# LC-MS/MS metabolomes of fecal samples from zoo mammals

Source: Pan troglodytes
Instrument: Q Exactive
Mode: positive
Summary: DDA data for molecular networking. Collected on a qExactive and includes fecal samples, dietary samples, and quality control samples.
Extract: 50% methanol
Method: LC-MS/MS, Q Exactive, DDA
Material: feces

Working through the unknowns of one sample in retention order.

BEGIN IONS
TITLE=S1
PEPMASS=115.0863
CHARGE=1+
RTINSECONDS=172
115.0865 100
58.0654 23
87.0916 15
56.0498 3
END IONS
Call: [M+H]+ of C5H10N2O; best candidate, uncertain: 1,3-Dimethyl-2-imidazolidinone, CN1CCN(C)C1=O.
Structure candidates for C5H10N2O [M+H]+, most likely first: 1,3-Dimethyl-2-imidazolidinone, CN1CCN(C)C1=O 0.68; 1-methylpiperazin-2-one, CN1CCNCC1=O 0.07; other 0.25
Peak formulas, by exact mass: m/z 56.0498 C3H6N+ (loss of C2H5NO); m/z 58.0654 C3H8N+ (loss of C2H3NO); m/z 87.0916 C4H11N2+ (loss of CO); m/z 115.0865 precursor

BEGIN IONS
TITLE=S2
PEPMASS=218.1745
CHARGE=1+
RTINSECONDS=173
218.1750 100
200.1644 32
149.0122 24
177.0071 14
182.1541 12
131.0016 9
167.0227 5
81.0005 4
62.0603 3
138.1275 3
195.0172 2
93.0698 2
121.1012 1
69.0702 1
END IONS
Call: [M+H]+ of C11H23NO3; best candidate, uncertain: 9-(2-hydroxyethylamino)nonanoic acid, O=C(O)CCCCCCCCNCCO.

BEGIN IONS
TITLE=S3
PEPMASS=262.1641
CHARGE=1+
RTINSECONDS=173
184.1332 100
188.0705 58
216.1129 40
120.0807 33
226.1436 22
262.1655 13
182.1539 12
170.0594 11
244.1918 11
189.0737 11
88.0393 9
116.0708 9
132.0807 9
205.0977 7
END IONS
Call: Likely formula C12H23NO5 ([M+H]+, ion C12H24NO5+). This scan alone may not settle the call.
Peak formulas, by exact mass: m/z 88.0393 C3H6NO2+; m/z 116.0708 C5H10NO2+; m/z 120.0807 C8H10N+; m/z 132.0807 C9H10N+; m/z 182.1539 C11H20NO+ (loss of CH4O4); m/z 184.1332 C10H18NO2+ (loss of C2H6O3); m/z 226.1436 C12H20NO3+ (loss of 2 H2O); m/z 262.1655 precursor

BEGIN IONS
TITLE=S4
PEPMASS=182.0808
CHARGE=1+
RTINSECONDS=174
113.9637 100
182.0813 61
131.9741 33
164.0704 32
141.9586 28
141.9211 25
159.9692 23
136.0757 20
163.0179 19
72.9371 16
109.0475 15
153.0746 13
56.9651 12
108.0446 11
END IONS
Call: Tentative composition C9H12NO3+. Much of the strong signal is not assigned to this ion.

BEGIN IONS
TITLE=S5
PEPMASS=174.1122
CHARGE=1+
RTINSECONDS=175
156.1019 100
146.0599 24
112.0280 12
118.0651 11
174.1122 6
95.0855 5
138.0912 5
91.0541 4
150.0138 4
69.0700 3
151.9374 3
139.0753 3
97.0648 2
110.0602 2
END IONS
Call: Likely formula C8H15NO3 ([M+H]+, ion C8H16NO3+).
Peak formulas, by exact mass: m/z 91.0541 C7H7+ (loss of CH9NO3); m/z 95.0855 C7H11+ (loss of CH5NO3); m/z 138.0912 C8H12NO+ (loss of 2 H2O); m/z 156.1019 C8H14NO2+ (loss of H2O); m/z 174.1122 precursor

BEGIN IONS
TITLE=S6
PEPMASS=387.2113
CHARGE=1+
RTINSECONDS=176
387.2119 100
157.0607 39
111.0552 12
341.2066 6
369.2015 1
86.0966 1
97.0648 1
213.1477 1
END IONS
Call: Tentative composition C18H31N2O7+.
Peak formulas, by exact mass: m/z 111.0552 C5H7N2O+; m/z 157.0607 C6H9N2O3+; m/z 341.2066 C17H29N2O5+ (loss of CH2O2); m/z 387.2119 precursor

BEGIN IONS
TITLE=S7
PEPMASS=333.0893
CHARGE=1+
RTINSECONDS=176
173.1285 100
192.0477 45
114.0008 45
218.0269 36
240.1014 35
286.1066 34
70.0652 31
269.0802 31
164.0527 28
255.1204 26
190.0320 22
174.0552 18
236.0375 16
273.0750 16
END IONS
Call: Tentative composition C16H17N2O4S+.
Structure candidates for C16H18N2O5S [M+H-H2O]+, most likely first: CC1(C)SC2C(NC(=O)C(O)c3ccccc3)C(=O)N2C1C(=O)O 0.10; other 0.90
Peak formulas, by exact mass: m/z 70.0652 C4H8N+; m/z 114.0008 C4H4NOS+; m/z 164.0527 C9H10NS+; m/z 174.0552 C10H8NO2+; m/z 190.0320 C10H8NOS+; m/z 192.0477 C10H10NOS+; m/z 218.0269 C11H8NO2S+; m/z 236.0375 C11H10NO3S+ (loss of C5H7NO); m/z 240.1014 C15H14NO2+ (loss of CH3NO2S); m/z 269.0802 C16H13O4+ (loss of H4N2S); m/z 286.1066 C16H16NO4+ (loss of HNS)

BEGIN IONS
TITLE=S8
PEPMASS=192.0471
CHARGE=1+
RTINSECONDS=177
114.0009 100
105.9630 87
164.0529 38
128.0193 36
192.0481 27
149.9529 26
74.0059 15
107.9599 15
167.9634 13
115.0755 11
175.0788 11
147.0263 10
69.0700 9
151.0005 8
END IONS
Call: Tentative composition C10H10NOS+. The call may need more than this one scan.

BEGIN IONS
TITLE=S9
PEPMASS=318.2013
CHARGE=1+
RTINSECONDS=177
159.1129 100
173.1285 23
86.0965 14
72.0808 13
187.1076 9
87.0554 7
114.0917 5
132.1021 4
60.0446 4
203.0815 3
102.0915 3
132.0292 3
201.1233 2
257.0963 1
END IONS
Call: Tentatively Ser-Val-Leu, CC(C)CC(NC(=O)C(NC(=O)C(N)CO)C(C)C)C(=O)O or a related isomer (C14H27N3O5, [M+H]+). Likely class: Carboxylic acids and derivatives.
Structure candidates for C14H27N3O5 [M+H]+, most likely first: Ser-Val-Ile, CCC(C)C(NC(=O)C(NC(=O)C(N)CO)C(C)C)C(=O)O 0.20; Ser-Val-Leu, CC(C)CC(NC(=O)C(NC(=O)C(N)CO)C(C)C)C(=O)O 0.15; Ser-Leu-Val, CC(C)CC(NC(=O)C(N)CO)C(=O)NC(C(=O)O)C(C)C 0.07; other 0.58
Peak formulas, by exact mass: m/z 72.0808 C4H10N+; m/z 86.0965 C5H12N+; m/z 87.0554 C3H7N2O+; m/z 114.0917 C6H12NO+; m/z 132.1021 C6H14NO2+; m/z 159.1129 C7H15N2O2+; m/z 173.1285 C8H17N2O2+; m/z 187.1076 C8H15N2O3+

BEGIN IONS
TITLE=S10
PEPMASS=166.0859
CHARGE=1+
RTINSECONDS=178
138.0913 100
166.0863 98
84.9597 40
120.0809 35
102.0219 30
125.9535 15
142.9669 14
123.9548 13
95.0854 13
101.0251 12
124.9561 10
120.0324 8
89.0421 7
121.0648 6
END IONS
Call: Tentative composition C9H12NO2+. May be an in-source fragment.
Peak formulas, by exact mass: m/z 95.0854 C7H11+ (loss of C2HNO2); m/z 120.0809 C8H10N+ (loss of CH2O2); m/z 121.0648 C8H9O+ (loss of CH3NO); m/z 138.0913 C8H12NO+ (loss of CO); m/z 166.0863 precursor

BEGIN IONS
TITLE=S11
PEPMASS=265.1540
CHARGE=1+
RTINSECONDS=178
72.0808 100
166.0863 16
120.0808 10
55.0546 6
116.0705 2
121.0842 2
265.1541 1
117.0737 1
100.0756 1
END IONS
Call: [M+H]+ of C14H20N2O3; probably Valylphenylalanine, CC(C)C(N)C(=O)NC(Cc1ccccc1)C(=O)O or a near isomer. Likely class: Carboxylic acids and derivatives.
Structure candidates for C14H20N2O3 [M+H]+, most likely first: Valylphenylalanine, CC(C)C(N)C(=O)NC(Cc1ccccc1)C(=O)O 0.77; other 0.23
Peak formulas, by exact mass: m/z 55.0546 C4H7+; m/z 72.0808 C4H10N+; m/z 120.0808 C8H10N+; m/z 166.0863 C9H12NO2+ (loss of C5H9NO); m/z 265.1541 precursor

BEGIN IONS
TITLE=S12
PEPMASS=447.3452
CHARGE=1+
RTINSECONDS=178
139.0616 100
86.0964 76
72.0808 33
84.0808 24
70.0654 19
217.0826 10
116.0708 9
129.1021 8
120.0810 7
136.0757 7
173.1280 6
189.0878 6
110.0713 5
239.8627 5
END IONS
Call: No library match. Formula: undetermined. Fragments with one fitting formula: 173.1280 C8H17N2O2+, 139.0616 C5H7N4O+, 136.0757 C8H10NO+, 129.1021 C6H13N2O+, 120.0810 C8H10N+, 116.0708 C5H10NO2+, 110.0713 C5H8N3+, 86.0964 C5H12N+, 84.0808 C5H10N+, 72.0808 C4H10N+, 70.0654 C4H8N+.

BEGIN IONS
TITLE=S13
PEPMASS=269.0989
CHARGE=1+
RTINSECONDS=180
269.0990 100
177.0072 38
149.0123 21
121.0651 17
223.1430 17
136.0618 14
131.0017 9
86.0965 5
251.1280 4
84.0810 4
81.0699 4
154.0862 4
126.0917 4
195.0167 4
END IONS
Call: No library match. Formula: undetermined. Fragments with one fitting formula: 136.0618 C5H6N5+, 81.0699 C6H9+.

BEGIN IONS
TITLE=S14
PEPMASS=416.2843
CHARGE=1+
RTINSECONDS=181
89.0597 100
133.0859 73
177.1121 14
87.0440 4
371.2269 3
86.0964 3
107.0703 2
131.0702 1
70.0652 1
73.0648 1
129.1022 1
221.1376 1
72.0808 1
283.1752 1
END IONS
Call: Likely formula C18H38O9 ([M+NH4]+, ion C18H42NO9+). Likely class: Organooxygen compounds.
Structure candidates for C18H38O9 [M+NH4]+, most likely first: 3,6,9,12,15,18,21,24-octaoxahexacosan-1-ol, CCOCCOCCOCCOCCOCCOCCOCCOCCO 0.41; other 0.59
Peak formulas, by exact mass: m/z 89.0597 C4H9O2+; m/z 133.0859 C6H13O3+; m/z 177.1121 C8H17O4+

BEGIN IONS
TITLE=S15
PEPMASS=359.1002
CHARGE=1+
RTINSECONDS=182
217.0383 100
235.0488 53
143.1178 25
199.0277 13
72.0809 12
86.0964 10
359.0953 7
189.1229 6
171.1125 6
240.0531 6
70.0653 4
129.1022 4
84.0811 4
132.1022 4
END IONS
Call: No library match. Formula candidates: C13H19N4O6S+ (score 0.13, explains 91%). Fragments with one fitting formula: 171.1125 C8H15N2O2+, 143.1178 C7H15N2O+, 86.0964 C5H12N+, 72.0809 C4H10N+.
